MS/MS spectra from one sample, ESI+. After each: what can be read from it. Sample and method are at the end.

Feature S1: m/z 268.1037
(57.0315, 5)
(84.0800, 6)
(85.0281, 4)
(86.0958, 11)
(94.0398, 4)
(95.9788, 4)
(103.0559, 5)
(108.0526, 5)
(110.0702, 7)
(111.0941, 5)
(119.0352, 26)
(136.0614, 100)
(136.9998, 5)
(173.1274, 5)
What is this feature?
[M+H]+ of C10H13N5O4; a weak lead is Adenosine, Nc1ncnc2c1ncn2C1OC(CO)C(O)C1O or something close to it. Confidence 0.56. RT = 151 s.
Structure candidates for C10H13N5O4 [M+H]+, most likely first: Adenosine, Nc1ncnc2c1ncn2C1OC(CO)C(O)C1O 0.26; 2-(hydroxymethyl)-5-(2-imino-1H-purin-9-yl)oxolane-3,4-diol, N=c1nc2c(c[nH]1)ncn2C1OC(CO)C(O)C1O 0.04; something else 0.70
Annotated peaks: 84.0800 = C5H10N+; 85.0281 = C4H5O2+; 94.0398 = C4H4N3+; 119.0352 = C5H3N4+; 136.0614 = C5H6N5+

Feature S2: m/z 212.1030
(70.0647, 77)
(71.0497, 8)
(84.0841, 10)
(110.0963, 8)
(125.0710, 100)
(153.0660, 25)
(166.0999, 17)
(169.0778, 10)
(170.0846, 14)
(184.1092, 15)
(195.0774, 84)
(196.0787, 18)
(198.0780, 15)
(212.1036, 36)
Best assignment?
C9H14N3O3+; most likely C9H13N3O3 as [M+H]+. No structure assigned. Confidence 0.90. RT = 169 s.
Structure candidates for C9H13N3O3 [M+H]+, most likely first: NC(=O)CC1NC(=O)C2CCCN2C1=O (in silico) 0.12; something else 0.88
Annotated peaks: 70.0647 = C4H8N+; 71.0497 = C4H7O+; 110.0963 = C7H12N+; 125.0710 = C6H9N2O+ (loss of C3H5NO2); 153.0660 = C7H9N2O2+ (loss of C2H5NO); 184.1092 = C8H14N3O2+ (loss of CO); 195.0774 = C9H11N2O3+ (loss of NH3); 212.1036 = precursor

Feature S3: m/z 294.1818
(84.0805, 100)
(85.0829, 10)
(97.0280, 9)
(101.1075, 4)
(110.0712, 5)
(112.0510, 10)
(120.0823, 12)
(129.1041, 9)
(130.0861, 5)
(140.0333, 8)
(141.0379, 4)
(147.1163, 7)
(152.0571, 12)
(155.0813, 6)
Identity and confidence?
Ion formula probably C15H24N3O3+. Likely class: Carboxylic acids and derivatives. Confidence 0.61. RT = 173 s.
Structure candidates for C15H23N3O3 [M+H]+, most likely first: Lysylphenylalanine, NCCCCC(N)C(=O)NC(Cc1ccccc1)C(=O)O 0.38; phenylalanyllysine, NCCCCC(NC(=O)C(N)Cc1ccccc1)C(=O)O 0.05; something else 0.57
Annotated peaks: 84.0805 = C5H10N+; 97.0280 = C5H5O2+; 110.0712 = C5H8N3+; 112.0510 = C4H6N3O+; 130.0861 = C6H12NO2+; 147.1163 = C11H15+; 155.0813 = C7H11N2O2+

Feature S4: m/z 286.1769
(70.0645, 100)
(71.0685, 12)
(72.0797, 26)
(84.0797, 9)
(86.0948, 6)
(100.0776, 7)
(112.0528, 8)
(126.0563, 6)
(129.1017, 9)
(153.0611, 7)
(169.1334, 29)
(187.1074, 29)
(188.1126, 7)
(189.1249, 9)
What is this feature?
Ion formula probably C13H24N3O4+. Likely class: Carboxylic acids and derivatives. Confidence 0.59. RT = 191 s.
Structure candidates for C13H23N3O4 [M+H]+, most likely first: Val-Pro-Ala, CC(NC(=O)C1CCCN1C(=O)C(N)C(C)C)C(=O)O 0.05; Pro-Ala-Val, CC(NC(=O)C1CCCN1)C(=O)NC(C(=O)O)C(C)C 0.05; Pro-Val-Ala, CC(NC(=O)C(NC(=O)C1CCCN1)C(C)C)C(=O)O 0.04; something else 0.86
Annotated peaks: 70.0645 = C4H8N+; 129.1017 = C6H13N2O+; 169.1334 = C9H17N2O+; 187.1074 = C8H15N2O3+ (loss of C5H9NO)

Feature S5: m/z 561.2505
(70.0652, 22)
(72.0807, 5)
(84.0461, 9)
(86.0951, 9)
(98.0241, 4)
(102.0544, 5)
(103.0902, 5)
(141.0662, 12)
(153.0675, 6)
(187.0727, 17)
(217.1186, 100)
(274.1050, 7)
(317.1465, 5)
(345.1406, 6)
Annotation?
C22H37N6O11+; most likely C22H36N6O11 as [M+H]+. No structure assigned. Likely class: Polypeptides. A better scan would help confirm this. Confidence 0.92. RT = 203 s.
Annotated peaks: 70.0652 = C4H8N+; 72.0807 = C4H10N+; 98.0241 = C4H4NO2+; 102.0544 = C4H8NO2+; 141.0662 = C6H9N2O2+; 187.0727 = C8H7N6+; 217.1186 = C9H17N2O4+; 317.1465 = C12H21N4O6+

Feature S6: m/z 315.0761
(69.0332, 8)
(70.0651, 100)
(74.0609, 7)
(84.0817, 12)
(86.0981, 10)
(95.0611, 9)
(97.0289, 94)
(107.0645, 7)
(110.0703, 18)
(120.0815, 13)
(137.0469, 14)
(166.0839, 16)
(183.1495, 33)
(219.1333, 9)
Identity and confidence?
Fragments with one fitting formula: 97.0289 C5H5O2+, 70.0651 C4H8N+, 69.0332 C4H5O+. Commonly read as 70.0651 (proline immonium), though other structures fit. RT = 218 s

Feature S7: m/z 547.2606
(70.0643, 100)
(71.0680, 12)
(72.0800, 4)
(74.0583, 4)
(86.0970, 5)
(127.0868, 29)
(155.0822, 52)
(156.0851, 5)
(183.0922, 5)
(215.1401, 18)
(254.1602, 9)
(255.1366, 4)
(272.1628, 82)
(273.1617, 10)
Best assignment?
Ion formula probably C23H39N4O11+. Confidence 0.68. RT = 258 s.
Annotated peaks: 70.0643 = C4H8N+; 86.0970 = C5H12N+; 127.0868 = C6H11N2O+; 155.0822 = C7H11N2O2+; 183.0922 = C12H11N2+; 215.1401 = C10H19N2O3+; 254.1602 = C10H24NO6+

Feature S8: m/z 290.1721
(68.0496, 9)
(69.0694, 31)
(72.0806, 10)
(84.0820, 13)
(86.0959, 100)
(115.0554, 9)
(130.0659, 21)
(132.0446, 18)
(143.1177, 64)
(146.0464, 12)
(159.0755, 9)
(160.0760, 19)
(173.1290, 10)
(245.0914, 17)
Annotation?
C12H24N3O5+; most likely C12H23N3O5 as [M+H]+. No structure assigned. A better scan would help confirm this. Confidence 0.79. RT = 279 s.
Structure candidates for C12H23N3O5 [M+H]+, most likely first: Gly-Ile-Thr, CCC(C)C(NC(=O)CN)C(=O)NC(C(=O)O)C(C)O 0.16; Gly-Leu-Thr, CC(C)CC(NC(=O)CN)C(=O)NC(C(=O)O)C(C)O 0.03; something else 0.81
Annotated peaks: 68.0496 = C4H6N+; 69.0694 = C5H9+; 72.0806 = C4H10N+; 86.0959 = C5H12N+; 130.0659 = C9H8N+; 132.0446 = C8H6NO+; 143.1177 = C7H15N2O+; 160.0760 = C10H10NO+; 173.1290 = C8H17N2O2+

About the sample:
Organism: Pseudomonas aeruginosa
Acquired on: timsTOF Pro
Extract: methanol
Method: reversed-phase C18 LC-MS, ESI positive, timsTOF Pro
Material: bacterial cell pellet
Strain: isolate CH2706
Medium: LB medium
Time: grown to OD600 about 2
Data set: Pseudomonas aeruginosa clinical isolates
